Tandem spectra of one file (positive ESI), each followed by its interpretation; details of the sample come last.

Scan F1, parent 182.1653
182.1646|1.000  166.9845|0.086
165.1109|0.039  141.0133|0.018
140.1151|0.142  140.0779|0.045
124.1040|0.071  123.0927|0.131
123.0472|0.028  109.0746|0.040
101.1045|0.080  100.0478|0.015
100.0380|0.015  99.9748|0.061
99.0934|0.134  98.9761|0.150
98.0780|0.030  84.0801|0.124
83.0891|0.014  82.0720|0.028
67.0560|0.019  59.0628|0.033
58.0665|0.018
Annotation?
Best ion formula, uncertain: C10H20N3+. This scan alone may not settle the call. Observed at 226 s.

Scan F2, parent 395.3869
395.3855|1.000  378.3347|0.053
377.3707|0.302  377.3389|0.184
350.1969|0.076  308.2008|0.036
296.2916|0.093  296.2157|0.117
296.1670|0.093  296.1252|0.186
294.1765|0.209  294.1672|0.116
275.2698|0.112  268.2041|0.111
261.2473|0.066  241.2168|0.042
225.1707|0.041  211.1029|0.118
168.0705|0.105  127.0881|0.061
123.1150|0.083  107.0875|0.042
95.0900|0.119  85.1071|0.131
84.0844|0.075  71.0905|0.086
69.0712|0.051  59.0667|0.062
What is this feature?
Best ion formula, uncertain: C26H51O2+. This scan alone may not settle the call. Observed at 221 s.

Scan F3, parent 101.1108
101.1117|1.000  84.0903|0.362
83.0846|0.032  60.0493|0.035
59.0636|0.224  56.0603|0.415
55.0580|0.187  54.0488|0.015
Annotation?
Losses from the precursor: C3H6 to 59.0636. Observed at 213 s.

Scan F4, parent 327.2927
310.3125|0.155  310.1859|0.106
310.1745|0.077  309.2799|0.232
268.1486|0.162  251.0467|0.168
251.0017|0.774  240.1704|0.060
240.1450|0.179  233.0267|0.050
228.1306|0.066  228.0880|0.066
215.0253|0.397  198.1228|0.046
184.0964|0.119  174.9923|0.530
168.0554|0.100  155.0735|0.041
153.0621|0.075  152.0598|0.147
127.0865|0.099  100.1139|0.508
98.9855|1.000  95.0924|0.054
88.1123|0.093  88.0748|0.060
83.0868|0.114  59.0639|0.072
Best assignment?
By mass alone: 88.1123 C5H14N+, 88.0748 C4H10NO+. Observed at 221 s.

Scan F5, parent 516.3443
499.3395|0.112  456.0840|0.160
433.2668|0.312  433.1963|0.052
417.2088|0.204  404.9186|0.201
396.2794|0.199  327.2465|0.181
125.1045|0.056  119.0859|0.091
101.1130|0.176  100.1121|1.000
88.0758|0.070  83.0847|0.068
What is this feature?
By mass alone: 119.0859 C9H11+, 100.1121 C6H14N+, 88.0758 C4H10NO+, 83.0847 C6H11+. Observed at 220 s.

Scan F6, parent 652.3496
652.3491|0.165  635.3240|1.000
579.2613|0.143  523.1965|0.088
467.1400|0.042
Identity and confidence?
Best ion formula, uncertain: C34H56NO7P2+. Observed at 222 s.
Peak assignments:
  652.3491 C34H56NO7P2+ precursor
  635.3240 C34H53O7P2+ loss of NH3
  579.2613 C30H45O7P2+ loss of C4H11N
  467.1400 C22H29O7P2+

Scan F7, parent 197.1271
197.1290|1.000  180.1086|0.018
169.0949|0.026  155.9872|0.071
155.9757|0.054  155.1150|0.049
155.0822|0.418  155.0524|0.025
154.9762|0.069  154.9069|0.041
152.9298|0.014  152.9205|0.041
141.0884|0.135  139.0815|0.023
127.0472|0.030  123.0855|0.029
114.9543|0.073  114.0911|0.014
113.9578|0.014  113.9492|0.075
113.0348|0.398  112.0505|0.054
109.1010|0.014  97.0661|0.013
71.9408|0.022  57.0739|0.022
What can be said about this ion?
C10H17N2O2+; most likely C10H16N2O2 as [M+H]+. No structure assigned. This scan alone may not settle the call. Observed at 213 s.
Peak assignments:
  197.1290 C10H17N2O2+ precursor
  155.0822 C7H11N2O2+ loss of C3H6
  113.0348 C4H5N2O2+ loss of C6H12

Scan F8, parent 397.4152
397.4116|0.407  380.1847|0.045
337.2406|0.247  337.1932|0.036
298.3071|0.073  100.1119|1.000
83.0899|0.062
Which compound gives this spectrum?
By mass alone: 100.1119 C6H14N+. Formula candidates: C25H53N2O+ (score 0.19, explains 34%). Observed at 218 s.

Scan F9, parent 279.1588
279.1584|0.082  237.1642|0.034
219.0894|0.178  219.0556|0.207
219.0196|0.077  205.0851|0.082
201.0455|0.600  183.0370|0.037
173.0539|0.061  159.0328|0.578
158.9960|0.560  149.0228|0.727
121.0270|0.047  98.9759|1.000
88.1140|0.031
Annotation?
Probably not a sample metabolite as such: calcium adduct ion, CaC10H27N2O4+. Observed at 228 s.

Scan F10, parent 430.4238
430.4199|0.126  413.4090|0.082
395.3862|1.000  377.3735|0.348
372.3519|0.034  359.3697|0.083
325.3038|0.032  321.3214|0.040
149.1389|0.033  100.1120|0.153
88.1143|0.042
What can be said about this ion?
C26H56NO3+; most likely C26H52O3 as [M+NH4]+. No structure assigned. This scan alone may not settle the call. Observed at 221 s.
Structure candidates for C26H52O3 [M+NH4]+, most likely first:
  18-hydroxyhexacosanoic acid, CCCCCCCCC(O)CCCCCCCCCCCCCCCCC(=O)O (0.05)
  17-hydroxyhexacosanoic acid, CCCCCCCCCC(O)CCCCCCCCCCCCCCCC(=O)O (0.04)
  16-hydroxyhexacosanoic acid, CCCCCCCCCCC(O)CCCCCCCCCCCCCCC(=O)O (0.04)
  20-hydroxyhexacosanoic acid, CCCCCCC(O)CCCCCCCCCCCCCCCCCCC(=O)O (0.04)
  9-hydroxyhexacosanoic acid, CCCCCCCCCCCCCCCCCC(O)CCCCCCCC(=O)O (0.04)
  not listed (0.79)
Peak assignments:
  395.3862 C26H51O2+ loss of H2O + NH3
  359.3697 C26H47+ loss of H9NO3

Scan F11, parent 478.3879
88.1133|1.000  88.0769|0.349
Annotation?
Best ion formula, uncertain: C29H52NO4+. This scan alone may not settle the call. Observed at 216 s.

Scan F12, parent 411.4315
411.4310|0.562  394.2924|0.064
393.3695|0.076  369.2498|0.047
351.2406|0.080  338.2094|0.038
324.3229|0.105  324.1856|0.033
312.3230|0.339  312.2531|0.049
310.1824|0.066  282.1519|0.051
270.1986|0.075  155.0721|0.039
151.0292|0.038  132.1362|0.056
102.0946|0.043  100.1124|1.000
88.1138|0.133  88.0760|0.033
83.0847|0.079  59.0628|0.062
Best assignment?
Ion formula C26H55N2O+; adduct and structure open. This scan alone may not settle the call. Observed at 237 s.
Peak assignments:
  411.4310 C26H55N2O+ precursor
  100.1124 C6H14N+
  83.0847 C6H11+

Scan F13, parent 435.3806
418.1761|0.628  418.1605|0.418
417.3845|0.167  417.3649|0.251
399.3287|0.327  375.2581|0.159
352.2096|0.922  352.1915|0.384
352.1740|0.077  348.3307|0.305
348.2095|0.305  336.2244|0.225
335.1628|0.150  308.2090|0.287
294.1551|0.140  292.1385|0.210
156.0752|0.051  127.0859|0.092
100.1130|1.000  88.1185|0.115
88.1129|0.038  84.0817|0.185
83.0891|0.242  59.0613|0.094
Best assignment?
By mass alone: 100.1130 C6H14N+, 84.0817 C5H10N+, 59.0613 C2H7N2+. Observed at 221 s.

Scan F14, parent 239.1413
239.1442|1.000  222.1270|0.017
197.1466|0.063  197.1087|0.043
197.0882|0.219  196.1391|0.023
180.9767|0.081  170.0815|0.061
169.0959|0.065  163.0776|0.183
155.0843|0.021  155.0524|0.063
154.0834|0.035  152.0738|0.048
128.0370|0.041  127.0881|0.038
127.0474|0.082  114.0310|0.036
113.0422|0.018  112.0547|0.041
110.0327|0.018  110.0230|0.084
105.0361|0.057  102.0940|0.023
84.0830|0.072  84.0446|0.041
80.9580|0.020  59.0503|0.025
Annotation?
No confident match or formula. Observed at 210 s.

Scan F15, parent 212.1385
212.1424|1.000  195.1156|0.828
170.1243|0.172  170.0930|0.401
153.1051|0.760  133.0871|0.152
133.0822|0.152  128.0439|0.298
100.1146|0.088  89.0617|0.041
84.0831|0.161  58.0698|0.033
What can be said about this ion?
Best ion formula, uncertain: C10H18N3O2+. Observed at 220 s.

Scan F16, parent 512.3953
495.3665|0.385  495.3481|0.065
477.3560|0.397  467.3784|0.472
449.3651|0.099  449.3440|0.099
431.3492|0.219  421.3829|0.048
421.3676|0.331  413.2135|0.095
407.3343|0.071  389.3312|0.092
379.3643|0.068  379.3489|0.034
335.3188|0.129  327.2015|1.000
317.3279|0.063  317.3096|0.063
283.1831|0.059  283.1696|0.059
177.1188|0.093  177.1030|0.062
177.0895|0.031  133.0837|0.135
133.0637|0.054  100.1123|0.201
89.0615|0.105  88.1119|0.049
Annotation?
Best ion formula, uncertain: C29H54NO6+. This scan alone may not settle the call. Observed at 229 s.

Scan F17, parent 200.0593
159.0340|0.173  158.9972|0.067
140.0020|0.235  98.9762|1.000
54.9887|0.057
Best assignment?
Probably not a sample metabolite as such: calcium adduct ion, CaC7H14NO3+. Observed at 210 s.

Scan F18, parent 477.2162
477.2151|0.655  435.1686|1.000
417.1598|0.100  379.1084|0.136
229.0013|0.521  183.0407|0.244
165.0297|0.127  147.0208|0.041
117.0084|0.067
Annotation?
Best ion formula, uncertain: C22H39O7P2+. Likely class: Benzene and substituted derivatives. Observed at 235 s.
Peak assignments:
  477.2151 C22H39O7P2+ precursor
  435.1686 C19H33O7P2+ loss of C3H6
  417.1598 C19H31O6P2+ loss of C3H8O
  379.1084 C15H25O7P2+ loss of C7H14
  229.0013 C5H11O6P2+
  147.0208 C5H8O3P+

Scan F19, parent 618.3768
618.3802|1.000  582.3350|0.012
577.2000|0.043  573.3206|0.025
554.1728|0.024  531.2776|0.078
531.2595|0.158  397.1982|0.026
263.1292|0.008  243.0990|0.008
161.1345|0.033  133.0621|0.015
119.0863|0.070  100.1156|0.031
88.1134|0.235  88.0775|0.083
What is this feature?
Losses from the precursor: C2H7N to 573.3206. By mass alone: 119.0863 C9H11+. Observed at 212 s.

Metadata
Source: Homo sapiens
Run details: material: plasma; clinical group: scleroderma, low risk of PAH; treatment: rest; method: reversed-phase LC-MS, positive mode, QTOF
Dataset: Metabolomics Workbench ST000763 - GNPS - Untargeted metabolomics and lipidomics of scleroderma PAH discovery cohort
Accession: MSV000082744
